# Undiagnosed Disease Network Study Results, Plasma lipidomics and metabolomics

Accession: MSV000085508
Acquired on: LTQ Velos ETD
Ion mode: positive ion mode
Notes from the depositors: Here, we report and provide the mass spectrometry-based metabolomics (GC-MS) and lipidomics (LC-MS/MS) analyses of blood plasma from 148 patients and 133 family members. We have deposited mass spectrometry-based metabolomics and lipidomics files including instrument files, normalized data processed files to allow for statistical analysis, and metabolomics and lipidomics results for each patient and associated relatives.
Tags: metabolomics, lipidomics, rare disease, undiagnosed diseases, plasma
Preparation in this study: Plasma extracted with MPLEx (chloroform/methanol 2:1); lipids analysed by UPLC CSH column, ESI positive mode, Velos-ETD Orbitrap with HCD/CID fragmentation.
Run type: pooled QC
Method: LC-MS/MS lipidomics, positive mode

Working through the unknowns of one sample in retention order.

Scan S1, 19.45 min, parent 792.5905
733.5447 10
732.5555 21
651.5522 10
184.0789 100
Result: Best ion formula, uncertain: C46H83NO7P+. Much of the strong signal is not assigned to this ion.

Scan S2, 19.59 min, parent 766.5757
625.5469 27
526.3883 10 C26H57NO7P+
480.3860 3
184.0861 100
Result: A weak lead: PC 36:3, C44H82NO8P, [M+H-H2O]+. This scan alone may not settle the call.

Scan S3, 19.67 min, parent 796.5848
737.6266 12
736.6425 13
184.0604 100 C8H10NO4+
Result: Best ion formula, uncertain: C45H83NO8P+.

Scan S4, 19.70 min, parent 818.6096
759.5930 100 C46H82NO5P+•
635.5912 14
184.0725 29 C9H12O4+•
Result: Likely formula C48H84NO7P ([M+H]+, ion C48H85NO7P+). This scan alone may not settle the call.

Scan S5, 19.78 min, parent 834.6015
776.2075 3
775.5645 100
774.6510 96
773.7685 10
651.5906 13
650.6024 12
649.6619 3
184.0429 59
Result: Likely formula C48H84NO8P ([M+H]+, ion C48H85NO8P+).

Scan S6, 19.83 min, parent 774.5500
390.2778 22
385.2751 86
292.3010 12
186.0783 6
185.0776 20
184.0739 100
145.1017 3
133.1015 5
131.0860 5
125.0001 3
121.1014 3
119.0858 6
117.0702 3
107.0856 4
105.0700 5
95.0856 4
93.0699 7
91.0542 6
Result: Fragments with one fitting formula: 131.0860 C10H11+, 119.0858 C9H11+, 93.0699 C7H9+, 91.0542 C7H7+.

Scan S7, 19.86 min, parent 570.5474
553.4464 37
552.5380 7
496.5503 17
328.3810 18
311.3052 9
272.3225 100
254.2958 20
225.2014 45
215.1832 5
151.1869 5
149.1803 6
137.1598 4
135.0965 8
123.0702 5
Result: Best ion formula, uncertain: C35H72NO4+. This scan alone may not settle the call.

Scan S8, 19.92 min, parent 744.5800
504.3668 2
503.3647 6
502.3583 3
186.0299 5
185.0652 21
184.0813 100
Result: Best ion formula, uncertain: C42H81NO7P+. What was isolated is the M+2 isotope of that ion.

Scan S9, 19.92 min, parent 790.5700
790.5752 15 C44H82NNaO7P+ precursor
732.5048 22
731.5010 100 C41H73NaO7P+ loss of C3H9N
608.5119 9
607.5085 43
586.5297 4
585.5261 18 C39H69O3+
146.9823 20 C2H5NaO4P+
Result: Likely formula C44H82NO7P ([M+Na]+, ion C44H82NNaO7P+).

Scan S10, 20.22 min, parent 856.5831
856.5851 3 C48H84NNaO8P+ precursor
797.5121 15 C45H75NaO8P+ loss of C3H9N
674.5245 9
673.5181 100
651.5367 18 C43H71O4+
513.2395 4
469.2704 2
146.9822 33 C2H5NaO4P+
Result: A weak lead: PC 40:6, C48H84NO8P, [M+Na]+.

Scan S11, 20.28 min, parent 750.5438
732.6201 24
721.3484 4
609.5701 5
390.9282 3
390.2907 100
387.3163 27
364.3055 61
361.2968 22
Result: A weak lead: PE 38:4, C43H78NO8P, [M+H-H2O]+.

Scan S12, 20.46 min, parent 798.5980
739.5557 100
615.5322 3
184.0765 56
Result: Best ion formula, uncertain: C45H85NO8P+. This scan alone may not settle the call.

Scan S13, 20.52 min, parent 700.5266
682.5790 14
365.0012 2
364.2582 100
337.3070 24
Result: Best ion formula, uncertain: C39H75NO7P+. This scan alone may not settle the call.

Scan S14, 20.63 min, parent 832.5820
832.5867 4 C46H84NNaO8P+ precursor
773.5107 18 C43H75NaO8P+ loss of C3H9N
649.5181 100
627.5363 13 C41H71O4+
489.2403 4
341.3060 7 C21H41O3+
146.9821 39 C2H5NaO4P+
Result: A weak lead: PC 38:4, C46H84NO8P, [M+Na]+.

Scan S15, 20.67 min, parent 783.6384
765.7421 16
724.6038 9 C43H83NO5P+ loss of C2H5NO
723.6059 20 C44H84O5P+ loss of CH4N2O
184.0532 100
Result: Likely the lipid SM 40:3;O2 (C45H87N2O6P, [M+H]+). This scan alone may not settle the call.
